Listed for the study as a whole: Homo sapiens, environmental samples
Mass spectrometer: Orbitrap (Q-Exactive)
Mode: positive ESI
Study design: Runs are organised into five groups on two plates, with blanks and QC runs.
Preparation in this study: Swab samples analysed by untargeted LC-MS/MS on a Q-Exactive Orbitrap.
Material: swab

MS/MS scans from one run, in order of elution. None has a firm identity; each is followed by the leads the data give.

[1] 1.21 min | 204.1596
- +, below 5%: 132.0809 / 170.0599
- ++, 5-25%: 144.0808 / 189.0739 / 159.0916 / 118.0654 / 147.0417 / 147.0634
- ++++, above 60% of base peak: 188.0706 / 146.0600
Best ion formula, uncertain: C10H22NO3+. This scan alone may not settle the call. Much of the strong signal is not assigned to this ion.

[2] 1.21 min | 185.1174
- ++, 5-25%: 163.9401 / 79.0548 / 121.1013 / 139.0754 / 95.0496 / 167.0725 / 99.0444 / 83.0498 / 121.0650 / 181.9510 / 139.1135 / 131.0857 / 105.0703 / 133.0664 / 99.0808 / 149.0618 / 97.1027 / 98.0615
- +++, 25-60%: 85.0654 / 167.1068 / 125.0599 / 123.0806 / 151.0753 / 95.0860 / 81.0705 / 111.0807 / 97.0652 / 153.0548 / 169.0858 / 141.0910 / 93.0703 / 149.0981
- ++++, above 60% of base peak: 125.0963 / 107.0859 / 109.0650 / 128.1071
Likely formula C10H16O3 ([M+H]+, ion C10H17O3+). Confidence 0.89.
Annotated peaks: 79.0548 C6H7+ loss of C4H10O3; 81.0705 C6H9+ loss of C4H8O3; 83.0498 C5H7O+ loss of C5H10O2; 85.0654 C5H9O+ loss of C5H8O2; 93.0703 C7H9+ loss of C3H8O3; 95.0496 C6H7O+ loss of C4H10O2; 95.0860 C7H11+ loss of C3H6O3; 97.0652 C6H9O+ loss of C4H8O2; 99.0444 C5H7O2+ loss of C5H10O; 99.0808 C6H11O+ loss of C4H6O2; 105.0703 C8H9+ loss of C2H8O3; 107.0859 C8H11+ loss of C2H6O3; 109.0650 C7H9O+ loss of C3H8O2; 111.0807 C7H11O+ loss of C3H6O2; 121.0650 C8H9O+ loss of C2H8O2; 125.0599 C7H9O2+ loss of C3H8O; 131.0857 C10H11+ loss of 3 H2O; 139.0754 C8H11O2+ loss of C2H6O; 141.0910 C8H13O2+ loss of C2H4O; 151.0753 C9H11O2+ loss of CH6O; 167.1068 C10H15O2+ loss of H2O; 169.0858 C9H13O3+ loss of CH4
Ranked candidates for C10H16O3 [M+H]+: 14% 3-isopropenyl-6-oxoheptanoic acid, C=C(C)C(CCC(C)=O)CC(=O)O; 86% something else

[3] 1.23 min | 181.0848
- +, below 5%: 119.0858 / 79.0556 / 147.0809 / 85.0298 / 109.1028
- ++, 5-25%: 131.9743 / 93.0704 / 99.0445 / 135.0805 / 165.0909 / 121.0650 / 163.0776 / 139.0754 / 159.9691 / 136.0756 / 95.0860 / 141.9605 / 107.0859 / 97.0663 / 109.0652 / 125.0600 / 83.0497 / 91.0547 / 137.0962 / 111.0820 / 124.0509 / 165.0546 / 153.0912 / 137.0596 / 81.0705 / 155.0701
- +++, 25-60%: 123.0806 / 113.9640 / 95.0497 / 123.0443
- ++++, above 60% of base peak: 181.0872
Mass differences fit C2H2O to 139.0754, CO2 to 137.0962. Fragments with one fitting formula: 137.0962 C9H13O+, 136.0756 C8H10NO+, 125.0600 C7H9O2+, 124.0509 C5H6N3O+, 123.0443 C7H7O2+, 121.0650 C8H9O+, 119.0858 C9H11+, 109.0652 C7H9O+, 107.0859 C8H11+, 99.0445 C5H7O2+, 95.0860 C7H11+, 95.0497 C6H7O+, 93.0704 C7H9+, 91.0547 C7H7+, 83.0497 C5H7O+, 81.0705 C6H9+. Often a marker: 136.0756 (tyrosine immonium); isomers are possible. No formula scored well. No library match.

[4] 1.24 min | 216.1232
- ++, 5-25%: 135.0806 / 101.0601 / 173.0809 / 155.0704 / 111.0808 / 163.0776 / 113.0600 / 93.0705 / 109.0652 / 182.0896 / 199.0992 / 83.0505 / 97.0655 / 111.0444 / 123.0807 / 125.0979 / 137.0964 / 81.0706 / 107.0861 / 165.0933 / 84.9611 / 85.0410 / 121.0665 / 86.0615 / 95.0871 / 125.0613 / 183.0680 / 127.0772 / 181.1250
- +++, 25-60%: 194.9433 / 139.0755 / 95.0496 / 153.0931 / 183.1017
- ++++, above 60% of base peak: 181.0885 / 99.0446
Likely formula C10H14O4 ([M+NH4]+, ion C10H18NO4+). Confidence 0.98.
Annotated peaks: 81.0706 C6H9+ loss of C4H9NO4; 93.0705 C7H9+ loss of C3H9NO4; 95.0496 C6H7O+ loss of C4H11NO3; 97.0655 C6H9O+ loss of C4H9NO3; 99.0446 C5H7O2+ loss of C5H11NO2; 101.0601 C5H9O2+ loss of C5H9NO2; 107.0861 C8H11+ loss of C2H7NO4; 109.0652 C7H9O+ loss of C3H9NO3; 111.0444 C6H7O2+ loss of C4H11NO2; 111.0808 C7H11O+ loss of C3H7NO3; 113.0600 C6H9O2+ loss of C4H9NO2; 137.0964 C9H13O+ loss of CH5NO3; 139.0755 C8H11O2+ loss of C2H7NO2; 155.0704 C8H11O3+ loss of C2H7NO; 173.0809 C8H13O4+ loss of C2H5N
Ranked candidates for C10H14O4 [M+NH4]+: 11% 1-(2-methyl-5-oxooxolan-2-yl)pentane-1,4-dione, CC(=O)CCC(=O)C1(C)CCC(=O)O1; 5% CC1C2OC3(C)CC(=O)C1CC3(O)O2; 84% something else

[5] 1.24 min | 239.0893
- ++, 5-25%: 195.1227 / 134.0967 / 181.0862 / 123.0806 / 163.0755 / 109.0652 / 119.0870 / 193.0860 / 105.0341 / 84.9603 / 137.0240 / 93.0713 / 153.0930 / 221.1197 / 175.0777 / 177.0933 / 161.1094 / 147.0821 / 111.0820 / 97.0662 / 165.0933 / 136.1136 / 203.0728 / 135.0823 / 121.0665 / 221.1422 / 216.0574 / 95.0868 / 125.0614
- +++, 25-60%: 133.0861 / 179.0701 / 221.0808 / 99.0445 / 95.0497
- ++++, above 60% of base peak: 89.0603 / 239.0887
Likely formula C10H16O5 ([M+Na]+, ion C10H16NaO5+). This scan alone may not settle the call. Confidence 0.87.
Annotated peaks: 89.0603 C4H9O2+ loss of C6H7NaO3; 95.0497 C6H7O+ loss of C4H9NaO4; 99.0445 C5H7O2+ loss of C5H9NaO3; 105.0341 C7H5O+ loss of C3H11NaO4; 109.0652 C7H9O+ loss of C3H7NaO4; 133.0861 C6H13O3+ loss of C4H3NaO2; 137.0240 C7H5O3+ loss of C3H11NaO2; 163.0755 C10H11O2+ loss of H5NaO3; 179.0701 C10H11O3+ loss of H5NaO2; 181.0862 C10H13O3+ loss of H3NaO2; 239.0887 C10H16NaO5+ precursor

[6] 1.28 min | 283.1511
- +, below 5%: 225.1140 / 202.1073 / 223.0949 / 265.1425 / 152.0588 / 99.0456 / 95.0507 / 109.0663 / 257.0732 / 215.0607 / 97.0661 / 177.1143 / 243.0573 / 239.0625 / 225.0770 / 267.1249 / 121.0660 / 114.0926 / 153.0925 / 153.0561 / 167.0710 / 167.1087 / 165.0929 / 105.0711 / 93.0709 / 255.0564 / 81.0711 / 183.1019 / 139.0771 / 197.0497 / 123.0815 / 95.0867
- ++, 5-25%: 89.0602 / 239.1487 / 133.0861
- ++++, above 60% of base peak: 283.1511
Best ion formula, uncertain: C13H24NaO5+. This scan alone may not settle the call.

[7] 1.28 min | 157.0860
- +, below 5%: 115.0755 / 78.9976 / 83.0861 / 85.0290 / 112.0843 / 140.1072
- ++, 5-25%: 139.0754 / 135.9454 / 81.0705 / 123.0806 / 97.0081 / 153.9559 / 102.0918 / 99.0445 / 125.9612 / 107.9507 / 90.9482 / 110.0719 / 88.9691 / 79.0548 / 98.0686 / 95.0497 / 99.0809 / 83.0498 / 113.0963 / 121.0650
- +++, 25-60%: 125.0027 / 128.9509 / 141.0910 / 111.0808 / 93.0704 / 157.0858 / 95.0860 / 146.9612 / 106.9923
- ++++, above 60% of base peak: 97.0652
Likely formula C8H12O3 ([M+H]+, ion C8H13O3+).

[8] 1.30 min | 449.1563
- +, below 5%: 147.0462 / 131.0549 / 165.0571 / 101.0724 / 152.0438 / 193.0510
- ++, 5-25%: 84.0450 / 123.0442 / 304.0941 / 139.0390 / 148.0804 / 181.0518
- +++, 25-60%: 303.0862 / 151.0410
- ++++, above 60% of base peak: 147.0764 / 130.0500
Likely formula C21H24N2O9 ([M+H]+, ion C21H25N2O9+). Confidence 0.88.
Annotated peaks: 84.0450 C4H6NO+; 123.0442 C7H7O2+; 130.0500 C5H8NO3+; 139.0390 C7H7O3+; 147.0764 C5H11N2O3+; 303.0862 C16H15O6+ loss of C5H10N2O3
Ranked candidates for C21H24N2O9 [M+H]+: 15% NC(=O)CCC(NCc1c(O)cc(O)c2c1OC(c1ccc(O)c(O)c1)C(O)C2)C(=O)O (in silico); 85% something else

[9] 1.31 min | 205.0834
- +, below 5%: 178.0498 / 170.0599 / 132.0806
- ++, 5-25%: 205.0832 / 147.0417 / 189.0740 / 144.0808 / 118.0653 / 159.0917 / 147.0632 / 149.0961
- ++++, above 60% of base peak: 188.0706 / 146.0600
Best ion formula, uncertain: C10H14NaO3+. Much of the strong signal is not assigned to this ion.

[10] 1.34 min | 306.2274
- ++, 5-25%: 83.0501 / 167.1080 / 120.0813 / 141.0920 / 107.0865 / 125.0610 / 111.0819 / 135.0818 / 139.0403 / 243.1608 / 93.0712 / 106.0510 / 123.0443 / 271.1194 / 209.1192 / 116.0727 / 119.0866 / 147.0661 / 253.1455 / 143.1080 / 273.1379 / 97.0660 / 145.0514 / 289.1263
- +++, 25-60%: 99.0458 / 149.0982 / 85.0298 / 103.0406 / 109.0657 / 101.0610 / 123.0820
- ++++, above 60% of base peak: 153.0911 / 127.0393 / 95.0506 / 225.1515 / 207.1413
Best ion formula, uncertain: C15H32NO5+. The call may need more than this one scan.

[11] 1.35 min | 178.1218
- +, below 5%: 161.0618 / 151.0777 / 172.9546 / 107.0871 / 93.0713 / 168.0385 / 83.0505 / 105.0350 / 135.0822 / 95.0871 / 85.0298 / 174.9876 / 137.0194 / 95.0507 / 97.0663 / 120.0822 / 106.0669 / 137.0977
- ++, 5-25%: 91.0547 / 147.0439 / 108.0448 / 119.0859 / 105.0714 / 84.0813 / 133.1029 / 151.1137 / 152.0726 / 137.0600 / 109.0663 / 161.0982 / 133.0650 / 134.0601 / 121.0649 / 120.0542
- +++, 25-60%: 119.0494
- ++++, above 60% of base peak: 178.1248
Mass differences fit C3H9N to 119.0494. Fragments with one fitting formula: 121.0649 C8H9O+, 119.0859 C9H11+, 108.0448 C6H6NO+, 91.0547 C7H7+, 84.0813 C5H10N+. Often a marker: 91.0547 (benzyl or tropylium); isomers are possible. No formula scored well. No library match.

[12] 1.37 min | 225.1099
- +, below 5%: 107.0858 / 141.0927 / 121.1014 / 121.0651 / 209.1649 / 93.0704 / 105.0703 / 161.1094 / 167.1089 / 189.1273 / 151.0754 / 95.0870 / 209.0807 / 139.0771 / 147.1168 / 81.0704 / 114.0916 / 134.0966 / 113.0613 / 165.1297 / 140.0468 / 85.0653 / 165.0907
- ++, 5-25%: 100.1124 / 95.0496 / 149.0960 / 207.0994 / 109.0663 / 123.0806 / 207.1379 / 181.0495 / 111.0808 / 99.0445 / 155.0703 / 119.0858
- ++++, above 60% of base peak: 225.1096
Best ion formula, uncertain: C10H18NaO4+. Confidence 0.74.
Annotated peaks: 81.0704 C6H9+ loss of C4H9NaO4; 85.0653 C5H9O+ loss of C5H9NaO3; 93.0704 C7H9+ loss of C3H9NaO4; 95.0496 C6H7O+ loss of C4H11NaO3; 99.0445 C5H7O2+ loss of C5H11NaO2; 105.0703 C8H9+ loss of C2H9NaO4; 107.0858 C8H11+ loss of C2H7NaO4; 111.0808 C7H11O+ loss of C3H7NaO3; 119.0858 C9H11+ loss of CH7NaO4; 121.0651 C8H9O+ loss of C2H9NaO3; 149.0960 C10H13O+ loss of H5NaO3; 151.0754 C9H11O2+ loss of CH7NaO2; 155.0703 C8H11O3+ loss of C2H7NaO; 165.0907 C10H13O2+ loss of H5NaO2; 207.0994 C10H16NaO3+ loss of H2O; 225.1096 C10H18NaO4+ precursor

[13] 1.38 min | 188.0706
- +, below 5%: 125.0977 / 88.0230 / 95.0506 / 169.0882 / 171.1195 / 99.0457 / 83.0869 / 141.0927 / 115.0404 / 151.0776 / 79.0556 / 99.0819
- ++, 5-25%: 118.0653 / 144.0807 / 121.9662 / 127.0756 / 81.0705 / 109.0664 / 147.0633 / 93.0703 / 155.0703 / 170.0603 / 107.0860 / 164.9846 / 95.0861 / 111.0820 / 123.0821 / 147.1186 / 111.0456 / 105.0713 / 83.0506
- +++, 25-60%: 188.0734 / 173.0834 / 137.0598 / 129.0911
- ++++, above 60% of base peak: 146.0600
The ion is C11H10NO2+.

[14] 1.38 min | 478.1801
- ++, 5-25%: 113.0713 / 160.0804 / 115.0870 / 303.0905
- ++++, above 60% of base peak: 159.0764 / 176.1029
Fragments with one fitting formula: 159.0764 C6H11N2O3+, 115.0870 C5H11N2O+, 113.0713 C5H9N2O+. No formula scored well. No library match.

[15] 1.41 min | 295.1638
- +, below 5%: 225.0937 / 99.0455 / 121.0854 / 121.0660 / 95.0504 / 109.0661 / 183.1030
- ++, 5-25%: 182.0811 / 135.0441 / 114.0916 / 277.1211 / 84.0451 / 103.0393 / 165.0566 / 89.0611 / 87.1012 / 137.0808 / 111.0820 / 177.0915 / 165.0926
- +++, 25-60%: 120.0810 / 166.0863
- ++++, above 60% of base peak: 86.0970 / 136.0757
Likely formula C15H22N2O4 ([M+H]+, ion C15H23N2O4+). Confidence 0.94.
Annotated peaks: 84.0451 C4H6NO+; 86.0970 C5H12N+; 103.0393 C4H7O3+ loss of C11H16N2O; 114.0916 C6H12NO+ loss of C9H11NO3; 120.0810 C8H10N+ loss of C7H13NO4; 135.0441 C8H7O2+ loss of C7H16N2O2; 136.0757 C8H10NO+ loss of C7H13NO3; 166.0863 C9H12NO2+ loss of C6H11NO2; 177.0915 C11H13O2+ loss of C4H10N2O2; 182.0811 C9H12NO3+ loss of C6H11NO
Ranked candidates for C15H22N2O4 [M+H]+: 19% H-Leu-Tyr-OH, CC(C)CC(N)C(=O)NC(Cc1ccc(O)cc1)C(=O)O; 6% Ile-Tyr, CCC(C)C(N)C(=O)NC(Cc1ccc(O)cc1)C(=O)O; 75% something else

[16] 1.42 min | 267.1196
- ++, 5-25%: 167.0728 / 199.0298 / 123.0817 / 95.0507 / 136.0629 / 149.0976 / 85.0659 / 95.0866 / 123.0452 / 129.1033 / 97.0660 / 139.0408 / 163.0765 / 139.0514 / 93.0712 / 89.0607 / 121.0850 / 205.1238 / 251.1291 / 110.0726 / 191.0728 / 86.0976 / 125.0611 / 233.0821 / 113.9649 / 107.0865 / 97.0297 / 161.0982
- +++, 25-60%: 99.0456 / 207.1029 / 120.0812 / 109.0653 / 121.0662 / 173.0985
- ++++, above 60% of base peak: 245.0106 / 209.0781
Fragments with one fitting formula: 109.0653 C7H9O+. No formula scored well. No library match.
